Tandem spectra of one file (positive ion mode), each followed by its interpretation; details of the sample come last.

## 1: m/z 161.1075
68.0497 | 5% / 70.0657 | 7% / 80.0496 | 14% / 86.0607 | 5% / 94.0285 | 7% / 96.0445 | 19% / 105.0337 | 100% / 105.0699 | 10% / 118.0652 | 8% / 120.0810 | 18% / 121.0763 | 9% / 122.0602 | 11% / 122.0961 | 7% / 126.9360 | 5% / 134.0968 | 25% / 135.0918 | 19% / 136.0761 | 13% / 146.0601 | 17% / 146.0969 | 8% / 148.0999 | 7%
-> Ion formula probably C10H13N2+. Much of the strong signal is not assigned to this ion. RT 120 s.

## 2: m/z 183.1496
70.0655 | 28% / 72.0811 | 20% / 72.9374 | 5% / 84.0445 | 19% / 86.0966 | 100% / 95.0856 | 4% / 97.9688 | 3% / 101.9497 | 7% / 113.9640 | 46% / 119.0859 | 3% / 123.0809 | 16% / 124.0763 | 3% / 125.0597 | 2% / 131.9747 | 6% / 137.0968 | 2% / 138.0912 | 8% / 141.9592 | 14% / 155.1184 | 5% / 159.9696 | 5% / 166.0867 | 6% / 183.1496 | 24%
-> Ion formula probably C10H19N2O+. Confidence 0.87. RT 122 s.
Peak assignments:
m/z 70.0655 C4H8N+
m/z 72.0811 C4H10N+
m/z 84.0445 C4H6NO+
m/z 86.0966 C5H12N+
m/z 95.0856 C7H11+
m/z 123.0809 C8H11O+
m/z 138.0912 C8H12NO+
m/z 155.1184 C8H15N2O+
m/z 183.1496 C10H19N2O+ (precursor)

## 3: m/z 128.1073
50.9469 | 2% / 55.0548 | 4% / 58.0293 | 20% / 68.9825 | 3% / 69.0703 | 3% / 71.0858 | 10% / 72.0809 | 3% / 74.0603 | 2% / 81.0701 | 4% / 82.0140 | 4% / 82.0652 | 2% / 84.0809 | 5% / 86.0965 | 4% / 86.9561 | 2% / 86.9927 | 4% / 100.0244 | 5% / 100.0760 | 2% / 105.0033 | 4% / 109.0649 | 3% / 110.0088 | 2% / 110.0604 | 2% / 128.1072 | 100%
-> Ion formula probably C7H14NO+. Confidence 0.85. RT 122 s.
Peak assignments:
m/z 55.0548 C4H7+
m/z 58.0293 C2H4NO+
m/z 69.0703 C5H9+
m/z 71.0858 C5H11+
m/z 72.0809 C4H10N+
m/z 74.0603 C3H8NO+
m/z 81.0701 C6H9+
m/z 82.0652 C5H8N+
m/z 84.0809 C5H10N+
m/z 86.0965 C5H12N+
m/z 100.0760 C5H10NO+
m/z 128.1072 C7H14NO+ (precursor)

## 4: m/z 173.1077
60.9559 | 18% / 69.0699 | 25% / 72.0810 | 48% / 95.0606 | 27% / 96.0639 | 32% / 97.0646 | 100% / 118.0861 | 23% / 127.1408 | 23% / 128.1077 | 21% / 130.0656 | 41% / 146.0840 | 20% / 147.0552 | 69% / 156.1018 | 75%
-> Ion formula C11H13N2+; adduct and structure open. A better scan would help confirm this. Much of the strong signal is not assigned to this ion. RT 122 s.

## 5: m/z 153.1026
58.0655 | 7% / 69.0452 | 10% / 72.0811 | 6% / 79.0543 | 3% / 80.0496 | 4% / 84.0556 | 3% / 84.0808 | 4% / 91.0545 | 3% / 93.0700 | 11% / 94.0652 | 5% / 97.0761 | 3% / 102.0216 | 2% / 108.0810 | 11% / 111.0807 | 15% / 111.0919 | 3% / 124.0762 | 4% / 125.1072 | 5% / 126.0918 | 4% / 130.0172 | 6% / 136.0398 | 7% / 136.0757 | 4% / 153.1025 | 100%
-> C8H13N2O+; most likely C8H12N2O as [M+H]+. No structure assigned. Confidence 0.78. RT 123 s.
Peak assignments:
m/z 58.0655 C3H8N+
m/z 69.0452 C3H5N2+
m/z 72.0811 C4H10N+
m/z 79.0543 C6H7+
m/z 80.0496 C5H6N+
m/z 84.0808 C5H10N+
m/z 91.0545 C7H7+
m/z 93.0700 C7H9+
m/z 94.0652 C6H8N+
m/z 97.0761 C5H9N2+
m/z 108.0810 C7H10N+
m/z 111.0807 C7H11O+
m/z 111.0919 C6H11N2+
m/z 124.0762 C7H10NO+
m/z 125.1072 C7H13N2+
m/z 126.0918 C7H12NO+
m/z 136.0757 C8H10NO+
m/z 153.1025 C8H13N2O+ (precursor)

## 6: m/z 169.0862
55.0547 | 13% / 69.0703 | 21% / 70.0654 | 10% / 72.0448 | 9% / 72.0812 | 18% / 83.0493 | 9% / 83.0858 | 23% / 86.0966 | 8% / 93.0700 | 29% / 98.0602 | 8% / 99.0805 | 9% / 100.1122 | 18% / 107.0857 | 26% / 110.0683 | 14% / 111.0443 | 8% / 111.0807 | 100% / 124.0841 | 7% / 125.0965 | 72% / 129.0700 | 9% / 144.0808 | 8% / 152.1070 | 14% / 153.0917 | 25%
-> Losses from the precursor: CO2 to 125.0965, C3H2O3 to 83.0858. By mass alone: 153.0917 C9H13O2+, 125.0965 C8H13O+, 111.0807 C7H11O+, 111.0443 C6H7O2+, 107.0857 C8H11+, 99.0805 C6H11O+, 98.0602 C5H8NO+, 93.0700 C7H9+, 83.0858 C6H11+, 83.0493 C5H7O+, 69.0703 C5H9+, 55.0547 C4H7+. RT 123 s.

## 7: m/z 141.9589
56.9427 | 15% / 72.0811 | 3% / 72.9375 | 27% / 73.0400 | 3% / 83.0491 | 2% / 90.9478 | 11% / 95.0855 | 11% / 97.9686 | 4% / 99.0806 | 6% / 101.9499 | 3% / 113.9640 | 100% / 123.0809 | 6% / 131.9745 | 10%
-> Reads as iron adduct ion (FeC3H4NO2+). Confidence 0.97. RT 124 s.

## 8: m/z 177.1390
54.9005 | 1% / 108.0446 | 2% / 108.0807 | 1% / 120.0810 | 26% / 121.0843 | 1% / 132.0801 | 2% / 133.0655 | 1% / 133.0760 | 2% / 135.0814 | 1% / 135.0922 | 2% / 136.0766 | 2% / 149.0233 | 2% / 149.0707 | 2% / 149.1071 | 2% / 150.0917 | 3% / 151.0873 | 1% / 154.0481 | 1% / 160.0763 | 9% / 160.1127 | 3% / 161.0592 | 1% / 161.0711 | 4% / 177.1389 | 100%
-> C11H17N2+; most likely C11H16N2 as [M+H]+. No structure assigned. A better scan would help confirm this. Confidence 0.73. RT 124 s.
Peak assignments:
m/z 108.0807 C7H10N+
m/z 120.0810 C8H10N+
m/z 132.0801 C9H10N+
m/z 133.0760 C8H9N2+
m/z 135.0922 C8H11N2+
m/z 149.1071 C9H13N2+
m/z 160.1127 C11H14N+
m/z 177.1389 C11H17N2+ (precursor)

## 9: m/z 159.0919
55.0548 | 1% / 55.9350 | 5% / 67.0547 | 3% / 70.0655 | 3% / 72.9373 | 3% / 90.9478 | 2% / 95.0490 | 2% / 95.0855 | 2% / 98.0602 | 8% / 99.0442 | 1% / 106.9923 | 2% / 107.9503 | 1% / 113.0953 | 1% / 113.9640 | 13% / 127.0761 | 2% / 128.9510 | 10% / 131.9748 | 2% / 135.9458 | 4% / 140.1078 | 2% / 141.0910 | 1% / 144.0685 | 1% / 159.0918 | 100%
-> Ion formula probably C10H11N2+. A better scan would help confirm this. RT 125 s.

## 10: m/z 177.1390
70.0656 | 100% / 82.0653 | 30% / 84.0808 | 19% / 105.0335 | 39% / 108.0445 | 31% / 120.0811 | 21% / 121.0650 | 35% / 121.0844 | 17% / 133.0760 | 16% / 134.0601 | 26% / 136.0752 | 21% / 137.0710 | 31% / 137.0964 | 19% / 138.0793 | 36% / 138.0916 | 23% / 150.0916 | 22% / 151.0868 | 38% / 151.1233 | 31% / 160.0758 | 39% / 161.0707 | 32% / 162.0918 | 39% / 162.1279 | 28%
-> Ion formula probably C11H17N2+. A better scan would help confirm this. Much of the strong signal is not assigned to this ion. RT 125 s.

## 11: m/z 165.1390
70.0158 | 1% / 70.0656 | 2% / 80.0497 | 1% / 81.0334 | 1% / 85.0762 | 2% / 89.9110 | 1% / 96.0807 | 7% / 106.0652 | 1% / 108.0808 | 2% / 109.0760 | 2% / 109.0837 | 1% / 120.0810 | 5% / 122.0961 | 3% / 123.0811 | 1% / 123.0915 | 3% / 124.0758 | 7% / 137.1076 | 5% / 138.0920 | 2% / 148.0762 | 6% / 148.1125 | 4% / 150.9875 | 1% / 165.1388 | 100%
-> Ion formula probably C10H17N2+. Confidence 0.87. RT 125 s.
Peak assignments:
m/z 70.0656 C4H8N+
m/z 80.0497 C5H6N+
m/z 85.0762 C4H9N2+
m/z 96.0807 C6H10N+
m/z 106.0652 C7H8N+
m/z 108.0808 C7H10N+
m/z 109.0760 C6H9N2+
m/z 120.0810 C8H10N+
m/z 122.0961 C8H12N+
m/z 123.0915 C7H11N2+
m/z 137.1076 C8H13N2+
m/z 148.1125 C10H14N+
m/z 165.1388 C10H17N2+ (precursor)

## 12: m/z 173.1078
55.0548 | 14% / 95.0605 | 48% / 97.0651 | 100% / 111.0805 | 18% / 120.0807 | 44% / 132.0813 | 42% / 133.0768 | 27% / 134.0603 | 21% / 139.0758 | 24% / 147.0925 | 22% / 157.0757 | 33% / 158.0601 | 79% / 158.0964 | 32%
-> Ion formula probably C11H13N2+. A better scan would help confirm this. RT 125 s.

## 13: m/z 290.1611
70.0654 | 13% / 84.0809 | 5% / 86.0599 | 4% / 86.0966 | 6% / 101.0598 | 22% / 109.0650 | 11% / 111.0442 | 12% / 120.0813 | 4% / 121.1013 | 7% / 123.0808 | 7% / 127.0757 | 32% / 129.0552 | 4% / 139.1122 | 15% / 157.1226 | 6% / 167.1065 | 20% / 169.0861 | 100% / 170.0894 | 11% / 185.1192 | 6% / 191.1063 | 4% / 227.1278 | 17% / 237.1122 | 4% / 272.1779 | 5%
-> C13H24NO6+; most likely C13H20O6 as [M+NH4]+. No structure assigned. Confidence 0.90. RT 126 s.
Possible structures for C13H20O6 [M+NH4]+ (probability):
6,8-dioxotridecanedioic acid, O=C(O)CCCCC(=O)CC(=O)CCCCC(=O)O, p=5%
CCC1CC(=O)OC(C)CC(=O)OC(C)CC(=O)O1, p=3%
CC(C)(CC(=O)CC(=O)CC(C)(C)C(=O)O)C(=O)O (in silico), p=3%
not listed, p=89%
Peak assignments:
m/z 101.0598 C5H9O2+
m/z 109.0650 C7H9O+
m/z 111.0442 C6H7O2+
m/z 121.1013 C9H13+
m/z 123.0808 C8H11O+
m/z 127.0757 C7H11O2+
m/z 139.1122 C9H15O+
m/z 157.1226 C9H17O2+
m/z 167.1065 C10H15O2+
m/z 169.0861 C9H13O3+
m/z 191.1063 C12H15O2+
m/z 227.1278 C12H19O4+

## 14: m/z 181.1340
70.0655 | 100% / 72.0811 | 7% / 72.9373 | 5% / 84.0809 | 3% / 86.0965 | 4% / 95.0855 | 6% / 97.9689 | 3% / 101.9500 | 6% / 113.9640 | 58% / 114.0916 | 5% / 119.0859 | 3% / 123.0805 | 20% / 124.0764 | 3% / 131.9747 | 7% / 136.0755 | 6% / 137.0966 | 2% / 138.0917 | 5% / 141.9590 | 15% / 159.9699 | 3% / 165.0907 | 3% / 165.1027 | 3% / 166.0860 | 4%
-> Ion formula probably C10H17N2O+. Confidence 0.75. RT 129 s.
Peak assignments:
m/z 70.0655 C4H8N+
m/z 72.0811 C4H10N+
m/z 86.0965 C5H12N+
m/z 95.0855 C7H11+
m/z 114.0916 C6H12NO+
m/z 123.0805 C8H11O+
m/z 136.0755 C8H10NO+
m/z 138.0917 C8H12NO+

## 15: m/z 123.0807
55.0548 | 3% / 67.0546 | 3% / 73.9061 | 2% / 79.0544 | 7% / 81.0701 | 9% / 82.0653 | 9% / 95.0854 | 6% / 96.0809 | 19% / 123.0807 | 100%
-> C8H11O+; most likely C8H10O as [M+H]+. No structure assigned. RT 129 s.

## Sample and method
Source: Homo sapiens
Mass spectrometer: Q Exactive
Treatment: hydrogen peroxide bleaching
Material: tooth crown (enamel and dentin)
Method: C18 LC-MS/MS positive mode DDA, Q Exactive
Project: phase 3 300 human teeth samples
Accession: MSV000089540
